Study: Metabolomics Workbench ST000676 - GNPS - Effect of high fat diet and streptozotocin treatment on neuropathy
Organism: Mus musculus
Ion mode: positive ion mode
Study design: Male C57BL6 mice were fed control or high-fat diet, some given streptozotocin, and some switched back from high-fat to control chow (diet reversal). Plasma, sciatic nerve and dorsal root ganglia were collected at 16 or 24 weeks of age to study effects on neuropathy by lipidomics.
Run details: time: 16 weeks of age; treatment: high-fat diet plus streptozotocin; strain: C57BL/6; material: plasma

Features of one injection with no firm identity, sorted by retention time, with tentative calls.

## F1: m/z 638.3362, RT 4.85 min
strong (>30%): 621.307 [C33H51O7P2+ loss of NH3] 565.245 [C29H43O7P2+ loss of C4H11N]
medium (5-30%): 638.334 [C33H54NO7P2+ precursor] 509.183 [C25H35O7P2+ loss of C8H19N] 453.121 [C21H27O7P2+ loss of C12H27N] 335.177 279.114 [C15H20O3P+] 271.205 [C19H27O+] 223.051 [C11H12O3P+]
weak (<5%): 623.317 622.943 622.747 619.331 433.153 397.060 297.125 243.174 241.195 241.062 215.143 213.163
Best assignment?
Ion formula probably C33H54NO7P2+.
Possible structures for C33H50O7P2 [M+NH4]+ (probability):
- 0.39 CC(C)(C)c1ccc(OP2OCC3(CO2)COP(=O)(Oc2ccc(C(C)(C)C)cc2C(C)(C)C)OC3)c(C(C)(C)C)c1
- 0.61 other

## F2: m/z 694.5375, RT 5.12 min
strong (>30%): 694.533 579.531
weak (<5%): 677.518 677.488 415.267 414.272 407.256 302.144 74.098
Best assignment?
Composition C37H77NO8P+; not identified further.

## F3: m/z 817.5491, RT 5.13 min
strong (>30%): 817.551 [C48H73N4O7+ precursor] 688.393 [C40H54N3O7+ loss of C8H19N]
medium (5-30%): 800.519 [C48H70N3O7+ loss of NH3] 744.453 [C44H62N3O7+ loss of C4H11N] 632.332 [C36H46N3O7+ loss of C12H27N] 576.265 526.288 [C29H40N3O6+] 470.228 [C25H32N3O6+] 219.174 [C15H23O+]
weak (<5%): 814.990 814.956 800.550 713.507 697.522 670.385 582.352 [C33H48N3O6+] 364.186 [C18H26N3O5+] 346.174 184.073 179.108 [C11H15O2+] 163.111 [C11H15O+]
What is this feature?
Ion formula probably C48H73N4O7+. This scan alone may not settle the call.

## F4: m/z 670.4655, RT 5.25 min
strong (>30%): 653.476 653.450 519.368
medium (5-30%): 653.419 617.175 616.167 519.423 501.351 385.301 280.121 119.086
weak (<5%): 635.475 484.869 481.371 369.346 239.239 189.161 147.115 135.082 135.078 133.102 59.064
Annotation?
Ion formula probably C40H64NO7+. This scan alone may not settle the call.

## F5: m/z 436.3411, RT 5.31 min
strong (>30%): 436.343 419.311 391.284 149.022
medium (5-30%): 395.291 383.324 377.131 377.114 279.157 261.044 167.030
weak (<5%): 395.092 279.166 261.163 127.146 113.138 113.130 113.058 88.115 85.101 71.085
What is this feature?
Precursor loses C2H7N to 391.284. Fragments with one fitting formula: 85.101 C6H13+.

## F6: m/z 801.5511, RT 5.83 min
strong (>30%): 801.549 [C48H73N4O6+ precursor] 219.174 [C15H23O+]
medium (5-30%): 784.524 [C48H70N3O6+ loss of NH3]
weak (<5%): 798.996 780.545 756.548 728.461 203.143 184.073
Identity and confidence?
Tentatively Irganox 3114, CC(C)(C)c1cc(Cn2c(=O)n(Cc3cc(C(C)(C)C)c(O)c(C(C)(C)C)c3)c(=O)n(Cc3cc(C(C)(C)C)c(O)c(C(C)(C)C)c3)c2=O)cc(C(C)(C)C)c1O (C48H69N3O6, [M+NH4]+). Likely class: Benzene and substituted derivatives.
Possible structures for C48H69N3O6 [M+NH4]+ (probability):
- 0.65 Irganox 3114, CC(C)(C)c1cc(Cn2c(=O)n(Cc3cc(C(C)(C)C)c(O)c(C(C)(C)C)c3)c(=O)n(Cc3cc(C(C)(C)C)c(O)c(C(C)(C)C)c3)c2=O)cc(C(C)(C)C)c1O
- 0.35 other

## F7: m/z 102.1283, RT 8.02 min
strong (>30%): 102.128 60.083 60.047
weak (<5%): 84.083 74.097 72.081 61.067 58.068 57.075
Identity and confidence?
Ion formula probably C6H16N+.

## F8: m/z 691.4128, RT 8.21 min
strong (>30%): 691.416 [C40H60NaO8+ precursor] 413.267 301.141 [C16H22NaO4+]
What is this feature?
Ion C40H60NaO8+, likely [M+Na]+ of C40H60O8; structure open.
Possible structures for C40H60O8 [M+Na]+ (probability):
- 0.17 CCC(C)C(=O)c1c(O)c(CC=C(C)C)c(O)c(C(CCCCC(C)C)c2c(O)c(CC=C(C)C)c(O)c(C(O)C(C)CC)c2O)c1O (in silico)
- 0.83 other

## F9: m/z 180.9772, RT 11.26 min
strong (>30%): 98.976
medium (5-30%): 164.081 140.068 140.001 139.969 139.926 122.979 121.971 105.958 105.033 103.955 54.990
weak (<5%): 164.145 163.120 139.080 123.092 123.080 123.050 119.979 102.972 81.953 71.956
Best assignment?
Reads as inorganic or metal-containing ion.

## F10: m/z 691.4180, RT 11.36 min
strong (>30%): 691.417 [C40H60NaO8+ precursor] 413.267 370.356 369.352 [C27H45+] 301.141
weak (<5%): 674.596 147.115
Annotation?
Ion formula probably C40H60NaO8+.

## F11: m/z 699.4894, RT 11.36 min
strong (>30%): 699.494 [C37H73NaO8P+ precursor]
medium (5-30%): 639.160 601.516 [C37H70NaO4+ loss of H3PO4] 579.532 [C35H72NaO4+ loss of C2HO4P]
weak (<5%): 657.184 640.149 639.219 638.157 638.125 595.190 595.168 522.148 522.115 447.268 429.226 369.347
Best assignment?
Ion C37H73NaO8P+, likely [M+Na]+ of C37H73O8P; structure open. Likely class: Glycerophospholipids.

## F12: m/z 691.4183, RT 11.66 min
strong (>30%): 691.414 [C40H60NaO8+ precursor] 413.265 [C24H38NaO4+] 301.140 [C16H22NaO4+]
medium (5-30%): 370.353 369.351
What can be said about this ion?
Ion formula probably C40H60NaO8+.

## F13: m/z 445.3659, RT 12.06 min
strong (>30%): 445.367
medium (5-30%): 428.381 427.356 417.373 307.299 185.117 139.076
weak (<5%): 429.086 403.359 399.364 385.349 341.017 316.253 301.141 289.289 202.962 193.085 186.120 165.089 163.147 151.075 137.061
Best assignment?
Precursor loses H2O to 427.356, CO to 417.373.
